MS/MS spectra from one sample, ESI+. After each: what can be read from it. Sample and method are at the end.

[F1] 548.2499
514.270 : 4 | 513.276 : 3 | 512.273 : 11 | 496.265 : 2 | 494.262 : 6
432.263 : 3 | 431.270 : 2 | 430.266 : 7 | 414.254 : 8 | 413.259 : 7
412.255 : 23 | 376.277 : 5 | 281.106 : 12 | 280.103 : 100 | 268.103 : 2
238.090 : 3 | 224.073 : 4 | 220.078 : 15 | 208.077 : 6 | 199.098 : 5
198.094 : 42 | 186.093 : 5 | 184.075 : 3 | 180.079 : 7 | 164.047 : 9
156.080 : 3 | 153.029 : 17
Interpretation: Precursor loses HCl to 512.273. Low-mass fragments fit 153.029 C6H5N2O3+. RT 218 s.

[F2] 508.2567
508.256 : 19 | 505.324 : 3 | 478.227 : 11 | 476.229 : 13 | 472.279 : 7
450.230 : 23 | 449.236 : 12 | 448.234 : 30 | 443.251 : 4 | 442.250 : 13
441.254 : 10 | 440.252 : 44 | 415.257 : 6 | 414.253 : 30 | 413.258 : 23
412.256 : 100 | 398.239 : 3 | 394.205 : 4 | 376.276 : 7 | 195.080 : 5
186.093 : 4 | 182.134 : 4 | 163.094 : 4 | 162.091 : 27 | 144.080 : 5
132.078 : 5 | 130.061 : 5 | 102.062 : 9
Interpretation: Precursor loses CH4O to 476.229, C2H4O2 to 448.234. RT 218 s.

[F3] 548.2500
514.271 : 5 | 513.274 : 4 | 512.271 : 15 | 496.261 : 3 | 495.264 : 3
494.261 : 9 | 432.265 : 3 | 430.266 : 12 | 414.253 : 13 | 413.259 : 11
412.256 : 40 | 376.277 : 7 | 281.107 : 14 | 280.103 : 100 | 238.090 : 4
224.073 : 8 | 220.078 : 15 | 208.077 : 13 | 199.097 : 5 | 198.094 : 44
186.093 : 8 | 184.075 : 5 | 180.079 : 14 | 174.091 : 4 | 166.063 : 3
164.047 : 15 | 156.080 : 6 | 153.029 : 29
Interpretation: Precursor loses HCl to 512.271. Low-mass fragments fit 153.029 C6H5N2O3+. RT 219 s.

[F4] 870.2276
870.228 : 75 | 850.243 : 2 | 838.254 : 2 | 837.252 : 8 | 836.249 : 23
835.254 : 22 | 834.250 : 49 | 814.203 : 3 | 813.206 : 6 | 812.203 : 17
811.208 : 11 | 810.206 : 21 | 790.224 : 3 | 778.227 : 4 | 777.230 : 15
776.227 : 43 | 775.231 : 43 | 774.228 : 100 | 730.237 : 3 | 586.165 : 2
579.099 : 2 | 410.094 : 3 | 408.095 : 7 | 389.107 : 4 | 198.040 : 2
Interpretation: Precursor loses HCl to 834.250, C2H4O2 to 810.206. RT 219 s.

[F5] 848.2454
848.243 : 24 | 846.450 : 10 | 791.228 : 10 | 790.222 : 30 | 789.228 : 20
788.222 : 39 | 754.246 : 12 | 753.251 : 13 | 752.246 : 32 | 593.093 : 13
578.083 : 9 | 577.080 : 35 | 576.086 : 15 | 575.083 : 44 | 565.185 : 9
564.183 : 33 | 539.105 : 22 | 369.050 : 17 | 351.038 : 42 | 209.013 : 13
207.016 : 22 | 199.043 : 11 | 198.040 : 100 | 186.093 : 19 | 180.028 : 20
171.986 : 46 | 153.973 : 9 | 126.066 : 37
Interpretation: Precursor loses C2H4O2 to 788.222. Low-mass fragments fit 126.066 C5H8N3O+. RT 220 s.

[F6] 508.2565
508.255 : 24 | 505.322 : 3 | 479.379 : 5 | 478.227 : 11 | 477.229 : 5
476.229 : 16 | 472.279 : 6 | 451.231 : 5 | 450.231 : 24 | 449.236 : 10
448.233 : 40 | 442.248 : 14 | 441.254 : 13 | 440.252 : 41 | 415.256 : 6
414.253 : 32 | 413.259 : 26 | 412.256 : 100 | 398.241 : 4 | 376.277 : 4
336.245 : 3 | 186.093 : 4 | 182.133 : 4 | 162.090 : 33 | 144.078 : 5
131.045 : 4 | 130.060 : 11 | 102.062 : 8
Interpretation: Precursor loses CH4O to 476.229, C2H4O2 to 448.233. RT 220 s.

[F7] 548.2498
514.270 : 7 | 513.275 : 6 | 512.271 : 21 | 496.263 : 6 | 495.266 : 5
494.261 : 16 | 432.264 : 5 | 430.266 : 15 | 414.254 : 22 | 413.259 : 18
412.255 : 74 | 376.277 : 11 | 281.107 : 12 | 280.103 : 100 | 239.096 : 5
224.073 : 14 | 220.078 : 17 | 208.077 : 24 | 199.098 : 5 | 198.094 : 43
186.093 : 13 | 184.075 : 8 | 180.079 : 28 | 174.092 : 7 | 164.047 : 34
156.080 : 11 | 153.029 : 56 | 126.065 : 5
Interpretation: Precursor loses HCl to 512.271. Low-mass fragments fit 153.029 C6H5N2O3+. RT 221 s.

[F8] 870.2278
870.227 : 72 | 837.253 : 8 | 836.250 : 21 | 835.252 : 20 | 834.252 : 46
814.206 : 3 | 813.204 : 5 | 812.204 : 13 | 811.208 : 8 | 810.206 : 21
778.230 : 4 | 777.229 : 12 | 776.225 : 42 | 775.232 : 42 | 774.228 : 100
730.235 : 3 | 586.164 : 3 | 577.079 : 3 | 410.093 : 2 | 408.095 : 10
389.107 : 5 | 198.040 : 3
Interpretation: Precursor loses HCl to 834.252, C2H4O2 to 810.206. RT 223 s.

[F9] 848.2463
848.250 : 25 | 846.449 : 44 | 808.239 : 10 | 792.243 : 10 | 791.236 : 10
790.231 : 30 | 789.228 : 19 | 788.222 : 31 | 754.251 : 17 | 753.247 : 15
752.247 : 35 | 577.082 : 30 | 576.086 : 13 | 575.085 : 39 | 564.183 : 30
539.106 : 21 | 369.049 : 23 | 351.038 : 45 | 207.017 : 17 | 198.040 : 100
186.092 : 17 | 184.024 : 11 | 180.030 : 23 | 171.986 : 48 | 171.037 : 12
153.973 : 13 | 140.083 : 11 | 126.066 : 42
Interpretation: Precursor loses C2H4O2 to 788.222. Low-mass fragments fit 126.066 C5H8N3O+. RT 223 s.

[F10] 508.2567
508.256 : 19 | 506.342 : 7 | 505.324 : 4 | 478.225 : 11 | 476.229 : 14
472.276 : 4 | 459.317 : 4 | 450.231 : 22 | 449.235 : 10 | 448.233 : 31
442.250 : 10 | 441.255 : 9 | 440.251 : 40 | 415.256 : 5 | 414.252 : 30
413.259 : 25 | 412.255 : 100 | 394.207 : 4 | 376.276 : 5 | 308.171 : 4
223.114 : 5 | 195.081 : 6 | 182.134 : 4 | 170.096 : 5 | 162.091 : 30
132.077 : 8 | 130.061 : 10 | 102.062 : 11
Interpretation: Precursor loses CH4O to 476.229, C2H4O2 to 448.233. RT 224 s.

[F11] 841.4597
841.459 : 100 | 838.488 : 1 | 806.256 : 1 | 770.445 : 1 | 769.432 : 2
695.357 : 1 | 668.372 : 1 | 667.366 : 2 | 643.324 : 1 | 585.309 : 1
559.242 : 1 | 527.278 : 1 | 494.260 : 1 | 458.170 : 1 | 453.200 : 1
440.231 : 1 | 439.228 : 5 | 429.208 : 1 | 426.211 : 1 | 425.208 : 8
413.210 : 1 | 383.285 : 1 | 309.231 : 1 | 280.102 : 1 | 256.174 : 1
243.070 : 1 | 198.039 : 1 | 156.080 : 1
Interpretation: Main product ions: 770.445 C42H61N5NaO7+, 309.231 C19H30N2Na+, 256.174 C9H23N5NaO2+, 198.039 C7H5N5NaO+. Ion formula probably C43H62N8NaO8+. Estimated probability 0.51. RT 227 s.

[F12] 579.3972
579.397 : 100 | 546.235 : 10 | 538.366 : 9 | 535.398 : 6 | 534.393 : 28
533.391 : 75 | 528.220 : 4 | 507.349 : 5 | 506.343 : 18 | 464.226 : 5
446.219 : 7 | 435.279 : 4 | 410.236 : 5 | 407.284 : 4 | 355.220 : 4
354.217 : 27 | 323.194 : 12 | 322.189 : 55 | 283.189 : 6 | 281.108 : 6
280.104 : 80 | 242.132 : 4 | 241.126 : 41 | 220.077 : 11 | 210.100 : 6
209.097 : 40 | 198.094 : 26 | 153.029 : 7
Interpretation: Precursor loses CH2O2 to 533.391. Low-mass fragments fit 153.029 C6H5N2O3+. RT 227 s.

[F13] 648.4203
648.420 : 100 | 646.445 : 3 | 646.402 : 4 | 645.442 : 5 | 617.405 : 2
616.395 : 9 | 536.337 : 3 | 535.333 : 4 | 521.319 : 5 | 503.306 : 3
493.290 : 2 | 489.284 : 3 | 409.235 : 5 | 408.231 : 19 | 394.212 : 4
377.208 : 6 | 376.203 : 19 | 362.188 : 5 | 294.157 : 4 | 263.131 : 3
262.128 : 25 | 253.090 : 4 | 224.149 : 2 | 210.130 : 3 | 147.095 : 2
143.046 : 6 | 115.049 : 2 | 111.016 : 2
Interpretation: Precursor loses CH4O to 616.395. RT 228 s.

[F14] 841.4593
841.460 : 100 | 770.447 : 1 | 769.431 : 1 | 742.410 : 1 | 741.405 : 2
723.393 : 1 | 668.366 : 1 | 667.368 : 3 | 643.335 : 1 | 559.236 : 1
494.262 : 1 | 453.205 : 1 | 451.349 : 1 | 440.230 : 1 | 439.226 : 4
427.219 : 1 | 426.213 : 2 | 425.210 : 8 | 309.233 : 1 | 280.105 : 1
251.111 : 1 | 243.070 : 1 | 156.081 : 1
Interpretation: Ion formula probably C43H62N8NaO8+. Estimated probability 0.51. RT 230 s.

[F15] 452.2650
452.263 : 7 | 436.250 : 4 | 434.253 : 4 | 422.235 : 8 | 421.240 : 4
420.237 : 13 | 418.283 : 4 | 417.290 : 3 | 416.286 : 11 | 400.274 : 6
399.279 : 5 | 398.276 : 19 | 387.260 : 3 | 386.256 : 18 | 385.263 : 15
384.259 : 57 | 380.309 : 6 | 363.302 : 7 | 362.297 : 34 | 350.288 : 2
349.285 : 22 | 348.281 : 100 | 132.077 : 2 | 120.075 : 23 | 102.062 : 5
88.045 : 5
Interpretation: Precursor loses CH4O to 420.237, HCl to 416.286. RT 232 s.

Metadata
Organism: Moorena bouillonii
Mass spectrometer: impact HD
Latitude and longitude as deposited: 16.85 N, 112.35 E
Setting: Paracel Islands
Extract: dichloromethane-methanol (2:1)
Material: cyanobacterial biomass
Shrimp association: shrimp
Dataset: Moorena bouillonii extracts
Keywords: Cyanobacterium, Moorena bouillonii
Accession: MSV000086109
